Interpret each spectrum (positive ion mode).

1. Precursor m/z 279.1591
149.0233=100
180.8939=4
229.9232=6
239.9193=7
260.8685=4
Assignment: C16H23O4+; most likely C16H22O4 as [M+H]+. No structure assigned. Class: Benzene and substituted derivatives. RT 14 s.
Fragment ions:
  m/z 149.0233 C8H5O3+
Structure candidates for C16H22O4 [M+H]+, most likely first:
  Dibutyl phthalate, CCCCOC(=O)c1ccccc1C(=O)OCCCC 30%
  Diisobutyl phthalate, CC(C)COC(=O)c1ccccc1C(=O)OCC(C)C 8%
  MEHP, CCCCC(CC)COC(=O)c1ccccc1C(=O)O 5%
  Octyl hydrogen phthalate, CCCCCCCCOC(=O)c1ccccc1C(=O)O 5%
  none of these 52%

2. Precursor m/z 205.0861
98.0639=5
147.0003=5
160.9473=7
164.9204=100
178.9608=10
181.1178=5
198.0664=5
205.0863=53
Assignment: Best ion formula, uncertain: C12H13O3+. This scan alone may not settle the call. RT 43 s.

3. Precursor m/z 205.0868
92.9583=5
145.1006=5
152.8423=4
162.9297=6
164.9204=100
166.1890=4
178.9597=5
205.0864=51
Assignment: Likely inorganic or metal-containing ion. RT 4 s.

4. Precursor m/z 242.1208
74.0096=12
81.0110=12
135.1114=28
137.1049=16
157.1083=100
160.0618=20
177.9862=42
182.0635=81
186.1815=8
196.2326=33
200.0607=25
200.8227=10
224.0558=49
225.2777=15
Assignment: Low-mass fragments fit 157.1083 C6H13N4O+. RT 25 s.

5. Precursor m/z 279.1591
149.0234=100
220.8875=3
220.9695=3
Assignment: Formula candidates: C16H23O4+, score 0.13. RT 79 s.

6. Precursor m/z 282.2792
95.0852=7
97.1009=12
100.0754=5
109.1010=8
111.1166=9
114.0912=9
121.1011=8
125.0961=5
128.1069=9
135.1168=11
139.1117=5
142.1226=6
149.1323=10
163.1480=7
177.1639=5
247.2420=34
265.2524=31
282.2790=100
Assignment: A weak lead: FA 18:1 amide, C18H35NO, [M+H]+. RT 58 s.
Fragment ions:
  m/z 95.0852 C7H11+
  m/z 97.1009 C7H13+
  m/z 100.0754 C5H10NO+
  m/z 109.1010 C8H13+
  m/z 111.1166 C8H15+
  m/z 114.0912 C6H12NO+
  m/z 121.1011 C9H13+
  m/z 125.0961 C8H13O+
  m/z 128.1069 C7H14NO+
  m/z 135.1168 C10H15+
  m/z 139.1117 C9H15O+
  m/z 142.1226 C8H16NO+
  m/z 149.1323 C11H17+
  m/z 247.2420 C18H31+ loss of H2O + NH3
  m/z 265.2524 C18H33O+ loss of NH3
  m/z 282.2790 precursor

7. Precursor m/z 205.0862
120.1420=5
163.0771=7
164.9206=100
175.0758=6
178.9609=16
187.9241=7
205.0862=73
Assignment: Best ion formula, uncertain: C12H13O3+. This scan alone may not settle the call. RT 68 s.

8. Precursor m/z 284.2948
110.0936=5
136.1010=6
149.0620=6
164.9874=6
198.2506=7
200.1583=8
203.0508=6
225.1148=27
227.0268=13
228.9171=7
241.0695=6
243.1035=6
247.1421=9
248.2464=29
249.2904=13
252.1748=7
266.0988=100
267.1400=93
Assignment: Best ion formula, uncertain: C18H38NO+. This scan alone may not settle the call. RT 78 s.

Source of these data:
Source: Homo sapiens
Preparation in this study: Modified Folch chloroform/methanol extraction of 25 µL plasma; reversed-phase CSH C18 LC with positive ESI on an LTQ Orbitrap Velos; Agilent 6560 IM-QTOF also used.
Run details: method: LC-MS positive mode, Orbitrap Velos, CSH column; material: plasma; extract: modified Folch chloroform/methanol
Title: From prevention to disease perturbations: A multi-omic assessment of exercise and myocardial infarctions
